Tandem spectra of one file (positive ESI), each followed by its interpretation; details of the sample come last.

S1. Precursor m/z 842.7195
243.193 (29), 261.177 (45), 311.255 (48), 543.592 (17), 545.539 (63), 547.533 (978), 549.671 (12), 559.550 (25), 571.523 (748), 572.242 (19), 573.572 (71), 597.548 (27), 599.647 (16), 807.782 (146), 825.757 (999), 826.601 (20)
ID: Ion formula C53H96NO6+; adduct and structure open. A better scan would help confirm this. Much of the strong signal is not assigned to this ion. Retention time: 1594 s.

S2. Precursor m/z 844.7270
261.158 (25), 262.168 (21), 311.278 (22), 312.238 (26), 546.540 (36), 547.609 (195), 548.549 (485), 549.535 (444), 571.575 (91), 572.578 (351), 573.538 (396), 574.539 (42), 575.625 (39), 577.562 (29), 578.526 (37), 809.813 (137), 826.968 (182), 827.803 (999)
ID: Ion formula C53H96NO6+; adduct and structure open. The selected precursor is its M+2 isotope peak. Retention time: 1594 s.

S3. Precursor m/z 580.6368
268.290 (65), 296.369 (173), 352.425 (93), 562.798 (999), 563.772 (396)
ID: Reads as inorganic or metal-containing ion. A better scan would help confirm this. Retention time: 1596 s.

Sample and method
Source given for the study: soil microbial community
MS platform: LTQ Orbitrap Velos Pro
Preparation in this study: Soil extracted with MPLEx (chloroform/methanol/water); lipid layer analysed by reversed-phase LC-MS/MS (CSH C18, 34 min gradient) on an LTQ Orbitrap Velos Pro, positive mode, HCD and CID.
Sample metadata: material: arid grassland soil; time: 30 min after wet-up; method: LC-MS/MS positive mode, reversed-phase lipidomics; treatment: rewetting with water to 19% gravimetric water
Data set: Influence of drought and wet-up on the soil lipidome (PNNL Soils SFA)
